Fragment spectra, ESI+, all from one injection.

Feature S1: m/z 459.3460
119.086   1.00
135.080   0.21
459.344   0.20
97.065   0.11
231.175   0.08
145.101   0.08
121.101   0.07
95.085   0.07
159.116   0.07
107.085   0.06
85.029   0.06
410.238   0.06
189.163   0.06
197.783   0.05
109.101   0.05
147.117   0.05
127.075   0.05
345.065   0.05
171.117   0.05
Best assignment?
Ion formula probably C29H47O4+. Confidence 0.76. RT = 330 s.
Fragment ions: 85.029: C4H5O2+; 95.085: C7H11+; 97.065: C6H9O+; 107.085: C8H11+; 109.101: C8H13+; 119.086: C9H11+; 121.101: C9H13+; 127.075: C7H11O2+; 135.080: C9H11O+; 145.101: C11H13+; 147.117: C11H15+; 159.116: C12H15+; 171.117: C13H15+; 189.163: C14H21+; 231.175: C16H23O+; 459.344: C29H47O4+ (precursor)

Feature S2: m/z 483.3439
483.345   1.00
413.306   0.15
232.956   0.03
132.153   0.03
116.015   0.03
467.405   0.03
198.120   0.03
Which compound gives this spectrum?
Ion formula probably C29H48NaO4+. Confidence 0.70. RT = 314 s.
Fragment ions: 413.306: C27H41O3+; 483.345: C29H48NaO4+ (precursor)

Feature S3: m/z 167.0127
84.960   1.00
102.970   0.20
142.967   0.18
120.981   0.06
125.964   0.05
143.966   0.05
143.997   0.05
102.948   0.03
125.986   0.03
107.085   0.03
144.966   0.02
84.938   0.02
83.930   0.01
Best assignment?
Reads as inorganic or metal-containing ion. Confidence 0.80. RT = 323 s

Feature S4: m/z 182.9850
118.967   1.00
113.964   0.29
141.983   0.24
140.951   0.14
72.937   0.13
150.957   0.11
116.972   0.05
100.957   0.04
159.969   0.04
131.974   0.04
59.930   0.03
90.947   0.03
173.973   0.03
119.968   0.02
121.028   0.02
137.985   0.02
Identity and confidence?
Reads as inorganic or metal-containing ion. Confidence 0.80. RT = 315 s

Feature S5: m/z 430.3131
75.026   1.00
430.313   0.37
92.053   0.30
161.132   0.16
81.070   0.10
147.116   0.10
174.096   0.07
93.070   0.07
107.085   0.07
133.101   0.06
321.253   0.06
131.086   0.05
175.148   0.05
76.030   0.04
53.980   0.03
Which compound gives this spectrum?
C27H44NOS+; most likely C27H47NO3S as [M+H-2H2O]+. No structure assigned. Confidence 0.78. RT = 318 s.
Possible structures for C27H47NO3S [M+H-2H2O]+ (probability): CSCCNC(=O)CCC(C)C1CCC2C3C(O)CC4CC(O)CCC4(C)C3CCC12C, p=0.24; CSCCNC(=O)CCC(C)C1CCC2C3CC(O)C4CC(O)CCC4(C)C3CCC12C (in silico), p=0.11; CSCCNC(=O)CCC(C)C1CCC2C3CCC4CC(O)CCC4(C)C3CC(O)C12C, p=0.04; none of these, p=0.61
Fragment ions: 75.026: C3H7S+; 81.070: C6H9+; 92.053: C3H10NS+; 93.070: C7H9+; 107.085: C8H11+; 131.086: C10H11+; 133.101: C10H13+; 147.116: C11H15+; 161.132: C12H17+; 174.096: C8H16NOS+; 175.148: C13H19+; 430.313: C27H44NOS+ (precursor)

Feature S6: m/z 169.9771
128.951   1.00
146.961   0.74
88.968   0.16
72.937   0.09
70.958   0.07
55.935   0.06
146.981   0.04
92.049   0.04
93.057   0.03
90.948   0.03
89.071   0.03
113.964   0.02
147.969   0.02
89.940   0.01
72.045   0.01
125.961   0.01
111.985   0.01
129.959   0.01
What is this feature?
Reads as inorganic or metal-containing ion. Confidence 0.80. RT = 328 s

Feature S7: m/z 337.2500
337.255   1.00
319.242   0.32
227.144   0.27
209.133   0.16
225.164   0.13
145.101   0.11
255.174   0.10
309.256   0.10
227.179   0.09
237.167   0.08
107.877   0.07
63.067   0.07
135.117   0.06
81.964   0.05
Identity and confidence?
Losses from the precursor: CO to 309.256. Low-mass fragments fit 145.101 C11H13+. No confident formula. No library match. RT = 328 s

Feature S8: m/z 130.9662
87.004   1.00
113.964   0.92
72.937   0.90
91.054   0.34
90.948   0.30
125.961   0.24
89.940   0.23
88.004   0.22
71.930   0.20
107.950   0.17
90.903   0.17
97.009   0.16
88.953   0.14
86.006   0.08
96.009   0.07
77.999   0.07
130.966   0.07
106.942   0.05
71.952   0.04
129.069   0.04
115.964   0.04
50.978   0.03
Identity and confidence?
Reads as inorganic or metal-containing ion. Confidence 0.80. RT = 319 s

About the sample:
Species: Rattus
MS platform: Q Exactive
Preparation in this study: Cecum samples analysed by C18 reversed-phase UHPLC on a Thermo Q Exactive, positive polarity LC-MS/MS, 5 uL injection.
Material: cecum
Method: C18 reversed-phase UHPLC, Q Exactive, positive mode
Data set: SEED - Rat Cecum
